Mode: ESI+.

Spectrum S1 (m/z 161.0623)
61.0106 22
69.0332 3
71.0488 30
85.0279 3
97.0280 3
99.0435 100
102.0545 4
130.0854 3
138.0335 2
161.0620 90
Tentative composition C7H13O2S+. RT = 55 s.
Candidates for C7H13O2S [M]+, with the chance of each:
- [(E)-4-methoxy-4-oxobut-2-enyl]-dimethylsulfanium, COC(=O)C=CC[S+](C)C (10%)
- C=C(C[S+](C)C)C(=O)OC (in silico) (5%)
- CC(=O)C(=O)CC[S+](C)C (in silico) (4%)
- something else (81%)
Peak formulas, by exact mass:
- 161.0620 C7H13O2S+ (precursor)
- 99.0435 C5H7O2+ (C2H6S lost)
- 71.0488 C4H7O+ (C3H6OS lost)
- 61.0106 C2H5S+

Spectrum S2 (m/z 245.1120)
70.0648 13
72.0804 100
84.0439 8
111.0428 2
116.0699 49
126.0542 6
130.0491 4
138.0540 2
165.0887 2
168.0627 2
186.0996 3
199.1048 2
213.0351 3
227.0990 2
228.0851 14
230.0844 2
Tentatively gamma-Glutamylproline, NC(CCC(=O)N1CCCC1C(=O)O)C(=O)O (C10H16N2O5, [M+H]+). Likely class: Carboxylic acids and derivatives. RT = 58 s.
Candidates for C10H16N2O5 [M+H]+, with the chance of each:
- gamma-Glutamylproline, NC(CCC(=O)N1CCCC1C(=O)O)C(=O)O (51%)
- Glu-Pro, NC(CCC(=O)O)C(=O)N1CCCC1C(=O)O (7%)
- something else (42%)
Peak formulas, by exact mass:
- 228.0851 C10H14NO5+ (NH3 lost)
- 126.0542 C6H8NO2+
- 116.0699 C5H10NO2+
- 84.0439 C4H6NO+
- 72.0804 C4H10N+
- 70.0648 C4H8N+

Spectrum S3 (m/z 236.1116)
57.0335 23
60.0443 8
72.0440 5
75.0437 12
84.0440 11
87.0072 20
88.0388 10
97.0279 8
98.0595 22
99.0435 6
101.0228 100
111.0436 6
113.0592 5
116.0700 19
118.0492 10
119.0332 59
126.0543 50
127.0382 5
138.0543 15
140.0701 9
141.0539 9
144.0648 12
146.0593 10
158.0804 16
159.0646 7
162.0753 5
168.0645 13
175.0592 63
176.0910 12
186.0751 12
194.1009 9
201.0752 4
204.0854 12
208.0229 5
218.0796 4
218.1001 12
Tentatively Methyl 2-acetamido-2-deoxy-glucopyranoside, COC1OC(CO)C(O)C(O)C1NC(C)=O or a related isomer (C9H17NO6, [M+H]+). Likely class: Organooxygen compounds. RT = 60 s.
Peak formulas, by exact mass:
- 218.1001 C9H16NO5+ (H2O lost)
- 204.0854 C8H14NO5+ (CH4O lost)
- 201.0752 C9H13O5+ (H2O + NH3 lost)
- 194.1009 C7H16NO5+ (C2H2O lost)
- 186.0751 C8H12NO4+ (CH6O2 lost)
- 176.0910 C7H14NO4+ (C2H4O2 lost)
- 175.0592 C7H11O5+ (C2H7NO lost)
- 168.0645 C8H10NO3+ (CH8O3 lost)
- 162.0753 C6H12NO4+ (C3H6O2 lost)
- 159.0646 C7H11O4+ (C2H7NO2 lost)
- 158.0804 C7H12NO3+ (C2H6O3 lost)
- 146.0593 C9H8NO+ (H10O5 lost)
- 144.0648 C6H10NO3+ (C3H8O3 lost)
- 141.0539 C7H9O3+ (C2H9NO3 lost)
- 140.0701 C7H10NO2+ (C2H8O4 lost)
- 138.0543 C7H8NO2+ (C2H10O4 lost)
- 127.0382 C6H7O3+
- 126.0543 C6H8NO2+
- 119.0332 C4H7O4+
- 118.0492 C4H8NO3+
- 116.0700 C5H10NO2+
- 113.0592 C6H9O2+
- 111.0436 C6H7O2+
- 101.0228 C4H5O3+
- 99.0435 C5H7O2+
- 98.0595 C5H8NO+
- 97.0279 C5H5O2+
- 88.0388 C3H6NO2+
- 87.0072 C3H3O3+
- 84.0440 C4H6NO+
- 75.0437 C3H7O2+
- 72.0440 C3H6NO+
- 60.0443 C2H6NO+
- 57.0335 C3H5O+

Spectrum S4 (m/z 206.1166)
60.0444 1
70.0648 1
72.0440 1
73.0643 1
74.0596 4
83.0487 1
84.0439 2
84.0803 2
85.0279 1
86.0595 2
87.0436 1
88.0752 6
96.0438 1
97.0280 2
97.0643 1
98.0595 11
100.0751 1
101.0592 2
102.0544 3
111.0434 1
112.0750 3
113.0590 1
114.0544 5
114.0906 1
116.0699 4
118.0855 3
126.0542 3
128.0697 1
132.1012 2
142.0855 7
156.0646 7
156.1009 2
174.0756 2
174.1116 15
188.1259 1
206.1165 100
Ion C12H16NO2+, likely [M+H]+ of C12H15NO2; structure open. RT = 61 s.
Peak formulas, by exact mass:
- 206.1165 C12H16NO2+ (precursor)
- 156.1009 C8H14NO2+ (C4H2 lost)
- 142.0855 C7H12NO2+ (C5H4 lost)
- 128.0697 C6H10NO2+ (C6H6 lost)
- 126.0542 C6H8NO2+ (C6H8 lost)
- 118.0855 C5H12NO2+ (C7H4 lost)
- 116.0699 C5H10NO2+ (C7H6 lost)
- 114.0906 C6H12NO+ (C6H4O lost)
- 114.0544 C5H8NO2+ (C7H8 lost)
- 113.0590 C6H9O2+ (C6H7N lost)
- 112.0750 C6H10NO+ (C6H6O lost)
- 111.0434 C6H7O2+ (C6H9N lost)
- 102.0544 C4H8NO2+
- 101.0592 C5H9O2+
- 100.0751 C5H10NO+
- 98.0595 C5H8NO+
- 97.0643 C6H9O+
- 97.0280 C5H5O2+
- 96.0438 C5H6NO+
- 88.0752 C4H10NO+
- 87.0436 C4H7O2+
- 86.0595 C4H8NO+
- 85.0279 C4H5O2+
- 84.0803 C5H10N+
- 84.0439 C4H6NO+
- 83.0487 C5H7O+
- 74.0596 C3H8NO+
- 73.0643 C4H9O+
- 72.0440 C3H6NO+
- 70.0648 C4H8N+
- 60.0444 C2H6NO+

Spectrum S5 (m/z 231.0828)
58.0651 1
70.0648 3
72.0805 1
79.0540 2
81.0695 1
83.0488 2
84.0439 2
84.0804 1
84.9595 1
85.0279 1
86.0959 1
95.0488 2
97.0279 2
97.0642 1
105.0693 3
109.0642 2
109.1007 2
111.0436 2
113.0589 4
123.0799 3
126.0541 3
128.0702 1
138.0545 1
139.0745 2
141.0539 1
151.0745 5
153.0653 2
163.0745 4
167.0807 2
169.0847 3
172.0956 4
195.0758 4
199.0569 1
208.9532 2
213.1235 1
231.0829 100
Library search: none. No confident formula. Precursor loses CH4O to 199.0569. Low-mass fragments fit 167.0807 C8H11N2O2+, 153.0653 C7H9N2O2+, 126.0541 C6H8NO2+, 105.0693 C8H9+, 95.0488 C6H7O+, 81.0695 C6H9+, 79.0540 C6H7+. RT = 62 s

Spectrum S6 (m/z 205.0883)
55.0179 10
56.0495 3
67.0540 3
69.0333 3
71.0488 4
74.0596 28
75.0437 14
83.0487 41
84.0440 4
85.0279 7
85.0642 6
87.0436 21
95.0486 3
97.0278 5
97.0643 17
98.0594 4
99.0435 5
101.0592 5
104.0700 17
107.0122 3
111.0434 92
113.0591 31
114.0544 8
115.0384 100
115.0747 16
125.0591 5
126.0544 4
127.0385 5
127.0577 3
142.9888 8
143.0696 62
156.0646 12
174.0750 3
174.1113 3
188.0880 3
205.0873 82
Tentative composition C9H17O3S+. RT = 63 s.
Candidates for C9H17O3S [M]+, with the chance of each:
- COC(=O)CCC(=O)CC[S+](C)C (in silico) (14%)
- something else (86%)
Peak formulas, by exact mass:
- 205.0873 C9H17O3S+ (precursor)
- 143.0696 C7H11O3+ (C2H6S lost)
- 127.0385 C6H7O3+ (C3H10S lost)
- 125.0591 C7H9O2+ (C2H8OS lost)
- 115.0747 C6H11O2+ (C3H6OS lost)
- 115.0384 C5H7O3+ (C4H10S lost)
- 113.0591 C6H9O2+ (C3H8OS lost)
- 111.0434 C6H7O2+ (C3H10OS lost)
- 101.0592 C5H9O2+
- 99.0435 C5H7O2+
- 97.0643 C6H9O+
- 97.0278 C5H5O2+
- 87.0436 C4H7O2+
- 85.0642 C5H9O+
- 85.0279 C4H5O2+
- 83.0487 C5H7O+
- 75.0437 C3H7O2+
- 55.0179 C3H3O+

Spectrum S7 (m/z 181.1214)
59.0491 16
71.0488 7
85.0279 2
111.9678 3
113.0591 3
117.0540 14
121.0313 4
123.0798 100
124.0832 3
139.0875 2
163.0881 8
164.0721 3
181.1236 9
Ion C11H17O2+, likely [M+H]+ of C11H16O2; structure open. This scan alone may not settle the call. RT = 64 s.
Peak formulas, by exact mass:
- 123.0798 C8H11O+ (C3H6O lost)
- 71.0488 C4H7O+
- 59.0491 C3H7O+

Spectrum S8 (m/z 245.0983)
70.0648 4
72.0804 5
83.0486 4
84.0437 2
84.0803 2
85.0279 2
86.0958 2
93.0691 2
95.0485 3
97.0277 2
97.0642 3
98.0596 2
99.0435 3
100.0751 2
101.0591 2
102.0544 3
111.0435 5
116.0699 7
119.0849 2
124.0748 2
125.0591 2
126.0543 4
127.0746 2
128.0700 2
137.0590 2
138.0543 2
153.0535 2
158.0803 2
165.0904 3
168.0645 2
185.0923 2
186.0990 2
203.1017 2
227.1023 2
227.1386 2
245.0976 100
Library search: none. No confident formula. Low-mass fragments fit 168.0645 C8H10NO3+, 138.0543 C7H8NO2+, 128.0700 C6H10NO2+, 126.0543 C6H8NO2+, 124.0748 C7H10NO+, 119.0849 C9H11+, 116.0699 C5H10NO2+, 101.0591 C5H9O2+, 100.0751 C5H10NO+, 95.0485 C6H7O+, 93.0691 C7H9+, 86.0958 C5H12N+, 84.0437 C4H6NO+, 83.0486 C5H7O+. RT = 65 s

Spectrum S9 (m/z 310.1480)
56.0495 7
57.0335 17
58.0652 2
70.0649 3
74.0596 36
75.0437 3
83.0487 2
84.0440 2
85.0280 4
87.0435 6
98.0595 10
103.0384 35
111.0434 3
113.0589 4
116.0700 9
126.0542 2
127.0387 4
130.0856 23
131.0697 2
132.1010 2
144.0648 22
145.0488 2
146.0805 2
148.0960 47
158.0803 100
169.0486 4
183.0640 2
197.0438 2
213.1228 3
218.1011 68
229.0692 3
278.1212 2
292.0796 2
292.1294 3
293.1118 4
Ion C12H24NO8+, likely [M+H]+ of C12H23NO8; structure open. RT = 67 s.
Candidates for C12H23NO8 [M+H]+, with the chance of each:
- COC1OC(CC2(CO)NCC(O)C2O)C(O)C(O)C1O (7%)
- COC1OC(CN2CC(O)C(O)C2CO)C(O)C(O)C1O (5%)
- something else (88%)
Peak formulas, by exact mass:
- 218.1011 C9H16NO5+ (C3H8O3 lost)
- 158.0803 C7H12NO3+
- 148.0960 C6H14NO3+
- 144.0648 C6H10NO3+
- 130.0856 C6H12NO2+
- 127.0387 C6H7O3+
- 116.0700 C5H10NO2+
- 103.0384 C4H7O3+
- 98.0595 C5H8NO+
- 87.0435 C4H7O2+
- 74.0596 C3H8NO+
- 57.0335 C3H5O+
- 56.0495 C3H6N+

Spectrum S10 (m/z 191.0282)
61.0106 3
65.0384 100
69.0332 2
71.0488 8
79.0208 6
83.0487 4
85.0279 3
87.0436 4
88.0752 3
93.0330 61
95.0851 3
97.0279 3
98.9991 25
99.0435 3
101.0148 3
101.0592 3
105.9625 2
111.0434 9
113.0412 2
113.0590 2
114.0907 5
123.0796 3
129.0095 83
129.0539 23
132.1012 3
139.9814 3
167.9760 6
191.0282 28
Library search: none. No confident formula. Low-mass fragments fit 65.0384 C5H5+. RT = 67 s

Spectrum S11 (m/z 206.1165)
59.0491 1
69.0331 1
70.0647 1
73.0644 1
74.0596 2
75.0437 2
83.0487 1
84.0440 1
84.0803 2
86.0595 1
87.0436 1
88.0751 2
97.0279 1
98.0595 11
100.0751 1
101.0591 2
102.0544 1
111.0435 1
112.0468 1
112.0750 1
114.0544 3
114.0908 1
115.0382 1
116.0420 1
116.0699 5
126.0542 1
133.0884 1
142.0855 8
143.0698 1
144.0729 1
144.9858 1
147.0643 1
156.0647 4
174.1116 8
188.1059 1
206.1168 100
Ion C12H16NO2+, likely [M+H]+ of C12H15NO2; structure open. RT = 67 s.
Peak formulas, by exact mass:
- 206.1168 C12H16NO2+ (precursor)
- 188.1059 C12H14NO+ (H2O lost)
- 142.0855 C7H12NO2+ (C5H4 lost)
- 126.0542 C6H8NO2+ (C6H8 lost)
- 116.0699 C5H10NO2+ (C7H6 lost)
- 114.0908 C6H12NO+ (C6H4O lost)
- 114.0544 C5H8NO2+ (C7H8 lost)
- 112.0750 C6H10NO+ (C6H6O lost)
- 111.0435 C6H7O2+ (C6H9N lost)
- 102.0544 C4H8NO2+
- 101.0591 C5H9O2+
- 100.0751 C5H10NO+
- 98.0595 C5H8NO+
- 97.0279 C5H5O2+
- 88.0751 C4H10NO+
- 87.0436 C4H7O2+
- 86.0595 C4H8NO+
- 84.0803 C5H10N+
- 84.0440 C4H6NO+
- 83.0487 C5H7O+
- 75.0437 C3H7O2+
- 74.0596 C3H8NO+
- 73.0644 C4H9O+
- 70.0647 C4H8N+
- 69.0331 C4H5O+
- 59.0491 C3H7O+

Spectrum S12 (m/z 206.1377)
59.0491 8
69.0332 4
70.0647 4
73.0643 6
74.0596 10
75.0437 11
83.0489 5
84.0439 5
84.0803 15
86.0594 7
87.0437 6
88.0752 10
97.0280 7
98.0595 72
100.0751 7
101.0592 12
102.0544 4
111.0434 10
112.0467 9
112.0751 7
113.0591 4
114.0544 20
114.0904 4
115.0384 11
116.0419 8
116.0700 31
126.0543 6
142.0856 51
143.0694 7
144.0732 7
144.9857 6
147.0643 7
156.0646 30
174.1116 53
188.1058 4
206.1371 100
Ion C9H20NO4+, likely [M+H]+ of C9H19NO4; structure open. RT = 68 s.
Peak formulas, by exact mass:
- 206.1371 C9H20NO4+ (precursor)
- 174.1116 C8H16NO3+ (CH4O lost)
- 147.0643 C6H11O4+ (C3H9N lost)
- 143.0694 C7H11O3+ (C2H9NO lost)
- 142.0856 C7H12NO2+ (C2H8O2 lost)
- 126.0543 C6H8NO2+ (C3H12O2 lost)
- 116.0700 C5H10NO2+ (C4H10O2 lost)
- 114.0904 C6H12NO+ (C3H8O3 lost)
- 113.0591 C6H9O2+ (C3H11NO2 lost)
- 112.0751 C6H10NO+ (C3H10O3 lost)
- 111.0434 C6H7O2+ (C3H13NO2 lost)
- 102.0544 C4H8NO2+
- 101.0592 C5H9O2+
- 100.0751 C5H10NO+
- 98.0595 C5H8NO+
- 97.0280 C5H5O2+
- 88.0752 C4H10NO+
- 87.0437 C4H7O2+
- 86.0594 C4H8NO+
- 84.0803 C5H10N+
- 84.0439 C4H6NO+
- 83.0489 C5H7O+
- 75.0437 C3H7O2+
- 74.0596 C3H8NO+
- 73.0643 C4H9O+
- 70.0647 C4H8N+
- 69.0332 C4H5O+
- 59.0491 C3H7O+

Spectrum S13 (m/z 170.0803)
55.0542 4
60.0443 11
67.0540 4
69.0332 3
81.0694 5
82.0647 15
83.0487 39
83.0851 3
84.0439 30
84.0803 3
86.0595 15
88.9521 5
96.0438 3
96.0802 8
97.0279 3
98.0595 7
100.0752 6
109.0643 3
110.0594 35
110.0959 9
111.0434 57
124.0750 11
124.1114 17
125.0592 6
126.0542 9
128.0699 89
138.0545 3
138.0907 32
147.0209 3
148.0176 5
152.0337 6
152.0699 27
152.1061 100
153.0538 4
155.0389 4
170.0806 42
The ion is C8H12NO3+. Possibly formed in the source. RT = 68 s.
Peak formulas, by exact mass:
- 170.0806 C8H12NO3+ (precursor)
- 152.0699 C8H10NO2+ (H2O lost)
- 128.0699 C6H10NO2+ (C2H2O lost)
- 126.0542 C6H8NO2+ (C2H4O lost)
- 125.0592 C7H9O2+ (CH3NO lost)
- 124.0750 C7H10NO+ (CH2O2 lost)
- 111.0434 C6H7O2+ (C2H5NO lost)
- 110.0594 C6H8NO+ (C2H4O2 lost)
- 100.0752 C5H10NO+ (C3H2O2 lost)
- 98.0595 C5H8NO+ (C3H4O2 lost)
- 96.0802 C6H10N+ (C2H2O3 lost)
- 86.0595 C4H8NO+ (C4H4O2 lost)
- 84.0439 C4H6NO+ (C4H6O2 lost)
- 83.0487 C5H7O+ (C3H5NO2 lost)
- 82.0647 C5H8N+ (C3H4O3 lost)
- 81.0694 C6H9+ (C2H3NO3 lost)
- 67.0540 C5H7+
- 60.0443 C2H6NO+
- 55.0542 C4H7+

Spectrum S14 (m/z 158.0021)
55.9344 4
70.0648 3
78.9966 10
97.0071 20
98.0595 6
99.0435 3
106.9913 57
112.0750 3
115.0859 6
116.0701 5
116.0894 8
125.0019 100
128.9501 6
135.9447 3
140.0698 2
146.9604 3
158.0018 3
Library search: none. No confident formula. RT = 69 s

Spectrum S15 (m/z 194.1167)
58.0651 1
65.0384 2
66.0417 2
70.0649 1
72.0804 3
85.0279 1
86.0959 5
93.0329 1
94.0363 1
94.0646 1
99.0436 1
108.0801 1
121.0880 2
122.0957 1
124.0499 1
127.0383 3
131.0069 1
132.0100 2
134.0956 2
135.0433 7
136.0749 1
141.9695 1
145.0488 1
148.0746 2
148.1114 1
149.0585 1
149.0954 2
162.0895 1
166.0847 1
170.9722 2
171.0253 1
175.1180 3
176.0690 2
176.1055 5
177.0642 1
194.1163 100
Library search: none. Formula candidates: C11H16NO2+, score 0.87. If right, neutral C11H15NO2, [M+H]+. Assuming C11H16NO2+: assigned ions: 176.1055 C11H14NO+, 166.0847 C9H12NO2+, 162.0895 C10H12NO+, 149.0954 C10H13O+, 149.0585 C9H9O2+, 148.1114 C10H14N+, 148.0746 C9H10NO+, 136.0749 C8H10NO+, 135.0433 C8H7O2+, 134.0956 C9H12N+, 122.0957 C8H12N+, 108.0801 C7H10N+, 99.0436 C5H7O2+, 94.0646 C6H8N+, 93.0329 C6H5O+, 86.0959 C5H12N+, 85.0279 C4H5O2+, 72.0804 C4H10N+, 70.0649 C4H8N+, 65.0384 C5H5+, 58.0651 C3H8N+. Precursor loses H2O to 176.1055, CH3NO to 149.0954, C2H6O to 148.0746, C3H9N to 135.0433. RT = 70 s

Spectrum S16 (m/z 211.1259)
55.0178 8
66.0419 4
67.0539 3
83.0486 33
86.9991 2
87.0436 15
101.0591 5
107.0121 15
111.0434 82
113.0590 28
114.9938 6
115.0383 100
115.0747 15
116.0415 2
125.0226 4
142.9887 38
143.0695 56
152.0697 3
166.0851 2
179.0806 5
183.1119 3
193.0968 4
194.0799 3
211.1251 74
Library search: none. No confident formula. RT = 70 s

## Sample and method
Listed for the study as a whole: environmental samples, Synechococcus
Mass spectrometer: Q Exactive Plus
Preparation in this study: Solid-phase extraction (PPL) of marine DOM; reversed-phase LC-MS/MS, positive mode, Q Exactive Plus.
Sample metadata: method: positive mode MS2, Q Exactive Plus; material: marine dissolved organic matter mixed with algal extract
Study: DOM Inter-Laboratory-LCMS-2021-Lab030
Tags: DOM, Interlab study
